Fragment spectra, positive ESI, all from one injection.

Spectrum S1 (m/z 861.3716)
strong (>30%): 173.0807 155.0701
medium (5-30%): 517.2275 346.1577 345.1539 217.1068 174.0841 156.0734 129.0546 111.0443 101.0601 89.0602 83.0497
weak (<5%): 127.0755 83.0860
Fragments with one fitting formula: 111.0443 C6H7O2+, 101.0601 C5H9O2+, 89.0602 C4H9O2+, 83.0497 C5H7O+. No confident formula. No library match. Observed at 4.7 min.

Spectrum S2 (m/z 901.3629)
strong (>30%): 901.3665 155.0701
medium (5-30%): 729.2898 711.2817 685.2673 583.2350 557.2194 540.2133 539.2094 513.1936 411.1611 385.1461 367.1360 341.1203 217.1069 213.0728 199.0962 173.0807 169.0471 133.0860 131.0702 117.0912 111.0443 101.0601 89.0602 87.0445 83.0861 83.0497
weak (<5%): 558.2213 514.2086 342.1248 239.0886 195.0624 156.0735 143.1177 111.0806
Fragments with one fitting formula: 117.0912 C6H13O2+, 111.0806 C7H11O+, 111.0443 C6H7O2+, 101.0601 C5H9O2+, 89.0602 C4H9O2+, 87.0445 C4H7O2+, 83.0861 C6H11+, 83.0497 C5H7O+. Commonly read as 89.0602 (polyethylene glycol unit), though other structures fit. No confident formula. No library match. Observed at 4.7 min.

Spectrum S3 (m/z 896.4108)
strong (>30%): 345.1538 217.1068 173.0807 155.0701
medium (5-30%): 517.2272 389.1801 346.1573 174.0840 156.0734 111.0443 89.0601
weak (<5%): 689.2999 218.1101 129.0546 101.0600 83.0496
Fragments with one fitting formula: 111.0443 C6H7O2+, 89.0601 C4H9O2+. No confident formula. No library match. Observed at 4.7 min.

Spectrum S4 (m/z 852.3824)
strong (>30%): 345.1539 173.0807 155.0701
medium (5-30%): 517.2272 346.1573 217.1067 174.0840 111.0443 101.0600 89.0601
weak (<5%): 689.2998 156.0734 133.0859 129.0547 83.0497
Fragments with one fitting formula: 111.0443 C6H7O2+, 101.0600 C5H9O2+, 89.0601 C4H9O2+. No confident formula. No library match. Observed at 4.7 min.

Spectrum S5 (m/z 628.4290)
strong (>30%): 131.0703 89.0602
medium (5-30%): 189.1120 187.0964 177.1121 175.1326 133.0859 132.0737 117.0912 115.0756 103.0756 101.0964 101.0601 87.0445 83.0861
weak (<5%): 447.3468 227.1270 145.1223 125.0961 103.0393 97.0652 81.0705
Best ion formula, uncertain: C30H62NO12+. Another ion of the same compound would help confirm this. (p = 0.52). Observed at 4.7 min.
Peak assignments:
227.1270 = C12H19O4+
189.1120 = C9H17O4+
187.0964 = C9H15O4+
175.1326 = C9H19O3+
145.1223 = C8H17O2+
131.0703 = C6H11O3+
117.0912 = C6H13O2+
115.0756 = C6H11O2+
103.0756 = C5H11O2+
101.0964 = C6H13O+
101.0601 = C5H9O2+
97.0652 = C6H9O+
89.0602 = C4H9O2+
87.0445 = C4H7O2+
83.0861 = C6H11+

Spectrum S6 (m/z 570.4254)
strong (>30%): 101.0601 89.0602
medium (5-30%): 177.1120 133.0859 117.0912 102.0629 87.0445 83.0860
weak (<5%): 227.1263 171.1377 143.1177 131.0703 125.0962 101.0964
Fragments with one fitting formula: 117.0912 C6H13O2+, 101.0601 C5H9O2+, 89.0602 C4H9O2+, 87.0445 C4H7O2+, 83.0860 C6H11+. Commonly read as 89.0602 (polyethylene glycol unit), though other structures fit. No confident formula. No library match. Observed at 4.7 min.

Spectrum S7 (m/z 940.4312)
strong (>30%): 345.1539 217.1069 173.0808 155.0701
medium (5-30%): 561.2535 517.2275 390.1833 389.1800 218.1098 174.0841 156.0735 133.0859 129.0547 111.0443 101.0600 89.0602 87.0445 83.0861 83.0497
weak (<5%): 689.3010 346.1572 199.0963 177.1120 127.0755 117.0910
Fragments with one fitting formula: 111.0443 C6H7O2+, 101.0600 C5H9O2+, 89.0602 C4H9O2+, 87.0445 C4H7O2+, 83.0861 C6H11+, 83.0497 C5H7O+. Commonly read as 89.0602 (polyethylene glycol unit), though other structures fit. No confident formula. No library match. Observed at 4.7 min.

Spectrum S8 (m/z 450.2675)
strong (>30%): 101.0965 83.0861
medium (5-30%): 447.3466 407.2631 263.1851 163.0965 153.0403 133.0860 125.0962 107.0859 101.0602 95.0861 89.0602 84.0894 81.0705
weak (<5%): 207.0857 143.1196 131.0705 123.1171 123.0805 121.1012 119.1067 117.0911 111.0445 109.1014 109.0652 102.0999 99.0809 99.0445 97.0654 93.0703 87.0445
Best ion formula, uncertain: C21H40NO9+. Observed at 4.7 min.
Peak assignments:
407.2631 = C20H39O8+
263.1851 = C13H27O5+
207.0857 = C8H15O6+
163.0965 = C7H15O4+
153.0403 = C4H9O6+
125.0962 = C8H13O+
119.1067 = C6H15O2+
109.1014 = C8H13+
107.0859 = C8H11+
101.0965 = C6H13O+
101.0602 = C5H9O2+
95.0861 = C7H11+
93.0703 = C7H9+
89.0602 = C4H9O2+
87.0445 = C4H7O2+
83.0861 = C6H11+
81.0705 = C6H9+

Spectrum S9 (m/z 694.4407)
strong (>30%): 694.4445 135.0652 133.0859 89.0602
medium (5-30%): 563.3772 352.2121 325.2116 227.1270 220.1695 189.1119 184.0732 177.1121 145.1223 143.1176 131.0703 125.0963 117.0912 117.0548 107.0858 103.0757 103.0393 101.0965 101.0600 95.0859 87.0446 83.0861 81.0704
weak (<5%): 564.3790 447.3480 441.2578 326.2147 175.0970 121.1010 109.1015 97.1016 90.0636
Fragments with one fitting formula: 131.0703 C6H11O3+, 125.0963 C8H13O+, 117.0912 C6H13O2+, 117.0548 C5H9O3+, 107.0858 C8H11+, 103.0757 C5H11O2+, 103.0393 C4H7O3+, 101.0965 C6H13O+, 101.0600 C5H9O2+, 95.0859 C7H11+, 89.0602 C4H9O2+, 87.0446 C4H7O2+, 83.0861 C6H11+, 81.0704 C6H9+. Commonly read as 89.0602 (polyethylene glycol unit), though other structures fit. No confident formula. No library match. Observed at 4.7 min.

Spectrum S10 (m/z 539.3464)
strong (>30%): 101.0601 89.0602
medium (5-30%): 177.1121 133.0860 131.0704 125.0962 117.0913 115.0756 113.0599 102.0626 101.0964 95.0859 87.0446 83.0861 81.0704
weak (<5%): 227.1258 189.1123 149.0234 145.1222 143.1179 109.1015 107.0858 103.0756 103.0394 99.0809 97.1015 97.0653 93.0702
Fragments with one fitting formula: 131.0704 C6H11O3+, 125.0962 C8H13O+, 117.0913 C6H13O2+, 115.0756 C6H11O2+, 113.0599 C6H9O2+, 101.0964 C6H13O+, 101.0601 C5H9O2+, 95.0859 C7H11+, 89.0602 C4H9O2+, 87.0446 C4H7O2+, 83.0861 C6H11+, 81.0704 C6H9+. Commonly read as 89.0602 (polyethylene glycol unit), though other structures fit. No confident formula. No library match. Observed at 4.7 min.

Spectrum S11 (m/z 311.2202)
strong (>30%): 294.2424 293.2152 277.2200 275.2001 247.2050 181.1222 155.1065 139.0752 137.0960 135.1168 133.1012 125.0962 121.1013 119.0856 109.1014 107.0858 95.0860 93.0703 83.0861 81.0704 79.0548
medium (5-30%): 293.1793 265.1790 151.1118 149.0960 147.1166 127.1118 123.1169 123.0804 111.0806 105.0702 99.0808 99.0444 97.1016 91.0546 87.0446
Best ion formula, uncertain: C18H31O4+. (p = 0.84). Observed at 4.7 min.
Peak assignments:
275.2001 = C18H27O2+
265.1790 = C16H25O3+
247.2050 = C17H27O+
181.1222 = C11H17O2+
155.1065 = C9H15O2+
151.1118 = C10H15O+
149.0960 = C10H13O+
147.1166 = C11H15+
139.0752 = C8H11O2+
137.0960 = C9H13O+
135.1168 = C10H15+
127.1118 = C8H15O+
125.0962 = C8H13O+
123.1169 = C9H15+
123.0804 = C8H11O+
121.1013 = C9H13+
119.0856 = C9H11+
111.0806 = C7H11O+
109.1014 = C8H13+
107.0858 = C8H11+
105.0702 = C8H9+
99.0808 = C6H11O+
99.0444 = C5H7O2+
97.1016 = C7H13+
95.0860 = C7H11+
93.0703 = C7H9+
91.0546 = C7H7+
87.0446 = C4H7O2+
83.0861 = C6H11+
81.0704 = C6H9+
79.0548 = C6H7+

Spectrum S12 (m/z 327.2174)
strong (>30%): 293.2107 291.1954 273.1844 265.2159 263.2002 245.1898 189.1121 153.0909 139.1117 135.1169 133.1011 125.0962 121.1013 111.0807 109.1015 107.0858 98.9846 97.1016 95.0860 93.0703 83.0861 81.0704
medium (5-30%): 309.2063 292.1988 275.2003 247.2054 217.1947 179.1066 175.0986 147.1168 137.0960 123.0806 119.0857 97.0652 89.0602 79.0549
Best ion formula, uncertain: C18H31O5+. (p = 0.82). Observed at 4.7 min.
Peak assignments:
309.2063 = C18H29O4+
291.1954 = C18H27O3+
273.1844 = C18H25O2+
265.2159 = C17H29O2+
263.2002 = C17H27O2+
247.2054 = C17H27O+
245.1898 = C17H25O+
217.1947 = C16H25+
189.1121 = C9H17O4+
179.1066 = C11H15O2+
153.0909 = C9H13O2+
147.1168 = C11H15+
139.1117 = C9H15O+
137.0960 = C9H13O+
135.1169 = C10H15+
125.0962 = C8H13O+
123.0806 = C8H11O+
121.1013 = C9H13+
119.0857 = C9H11+
111.0807 = C7H11O+
109.1015 = C8H13+
107.0858 = C8H11+
97.1016 = C7H13+
97.0652 = C6H9O+
95.0860 = C7H11+
93.0703 = C7H9+
83.0861 = C6H11+
81.0704 = C6H9+
79.0549 = C6H7+

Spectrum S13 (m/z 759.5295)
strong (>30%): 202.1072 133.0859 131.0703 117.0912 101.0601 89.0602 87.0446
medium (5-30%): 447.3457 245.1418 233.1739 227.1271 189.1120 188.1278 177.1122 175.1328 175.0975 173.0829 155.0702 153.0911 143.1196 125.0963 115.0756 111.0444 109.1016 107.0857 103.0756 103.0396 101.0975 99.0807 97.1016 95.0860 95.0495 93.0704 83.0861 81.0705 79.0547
Fragments with one fitting formula: 131.0703 C6H11O3+, 125.0963 C8H13O+, 117.0912 C6H13O2+, 115.0756 C6H11O2+, 111.0444 C6H7O2+, 109.1016 C8H13+, 107.0857 C8H11+, 103.0756 C5H11O2+, 103.0396 C4H7O3+, 101.0601 C5H9O2+, 99.0807 C6H11O+, 97.1016 C7H13+, 95.0860 C7H11+, 95.0495 C6H7O+, 93.0704 C7H9+, 89.0602 C4H9O2+, 87.0446 C4H7O2+, 83.0861 C6H11+, 81.0705 C6H9+, 79.0547 C6H7+. Commonly read as 89.0602 (polyethylene glycol unit), though other structures fit. No confident formula. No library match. Observed at 4.7 min.

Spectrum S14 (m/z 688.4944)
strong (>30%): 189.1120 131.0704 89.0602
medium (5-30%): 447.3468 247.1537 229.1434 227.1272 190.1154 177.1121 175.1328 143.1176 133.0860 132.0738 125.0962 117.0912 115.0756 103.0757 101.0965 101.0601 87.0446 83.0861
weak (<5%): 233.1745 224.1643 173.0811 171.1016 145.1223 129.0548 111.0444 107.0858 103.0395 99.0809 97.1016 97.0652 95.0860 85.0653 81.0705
Fragments with one fitting formula: 131.0704 C6H11O3+, 125.0962 C8H13O+, 117.0912 C6H13O2+, 115.0756 C6H11O2+, 103.0757 C5H11O2+, 101.0965 C6H13O+, 101.0601 C5H9O2+, 89.0602 C4H9O2+, 87.0446 C4H7O2+, 83.0861 C6H11+. Commonly read as 89.0602 (polyethylene glycol unit), though other structures fit. No confident formula. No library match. Observed at 4.7 min.

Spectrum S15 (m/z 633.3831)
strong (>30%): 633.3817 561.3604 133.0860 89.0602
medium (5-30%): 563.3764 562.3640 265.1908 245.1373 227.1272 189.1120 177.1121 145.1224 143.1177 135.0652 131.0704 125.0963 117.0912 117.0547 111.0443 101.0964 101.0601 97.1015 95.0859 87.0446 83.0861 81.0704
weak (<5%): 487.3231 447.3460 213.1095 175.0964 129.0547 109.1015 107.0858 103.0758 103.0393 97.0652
Fragments with one fitting formula: 131.0704 C6H11O3+, 129.0547 C6H9O3+, 125.0963 C8H13O+, 117.0912 C6H13O2+, 117.0547 C5H9O3+, 111.0443 C6H7O2+, 109.1015 C8H13+, 107.0858 C8H11+, 103.0393 C4H7O3+, 101.0964 C6H13O+, 101.0601 C5H9O2+, 97.1015 C7H13+, 97.0652 C6H9O+, 95.0859 C7H11+, 89.0602 C4H9O2+, 87.0446 C4H7O2+, 83.0861 C6H11+, 81.0704 C6H9+. Commonly read as 89.0602 (polyethylene glycol unit), though other structures fit. No confident formula. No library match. Observed at 4.8 min.

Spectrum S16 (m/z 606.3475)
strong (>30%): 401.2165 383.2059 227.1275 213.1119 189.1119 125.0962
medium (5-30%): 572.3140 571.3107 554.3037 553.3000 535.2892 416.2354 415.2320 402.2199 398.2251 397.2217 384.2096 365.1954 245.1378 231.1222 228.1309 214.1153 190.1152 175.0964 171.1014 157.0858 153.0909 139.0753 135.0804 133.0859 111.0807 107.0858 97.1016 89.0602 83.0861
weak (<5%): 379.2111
Best ion formula, uncertain: C29H52NO12+. Observed at 4.8 min.
Peak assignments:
571.3107 = C29H47O11+
553.3000 = C29H45O10+
535.2892 = C29H43O9+
415.2320 = C21H35O8+
401.2165 = C20H33O8+
397.2217 = C21H33O7+
383.2059 = C20H31O7+
245.1378 = C12H21O5+
231.1222 = C11H19O5+
227.1275 = C12H19O4+
213.1119 = C11H17O4+
189.1119 = C9H17O4+
175.0964 = C8H15O4+
171.1014 = C9H15O3+
157.0858 = C8H13O3+
153.0909 = C9H13O2+
139.0753 = C8H11O2+
135.0804 = C9H11O+
125.0962 = C8H13O+
111.0807 = C7H11O+
107.0858 = C8H11+
97.1016 = C7H13+
89.0602 = C4H9O2+
83.0861 = C6H11+

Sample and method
Listed for the study as a whole: Homo sapiens, environmental samples
Mass spectrometer: Orbitrap (Q-Exactive)
Study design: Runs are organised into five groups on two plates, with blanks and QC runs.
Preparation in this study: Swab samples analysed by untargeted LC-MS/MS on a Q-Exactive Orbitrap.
Material: swab
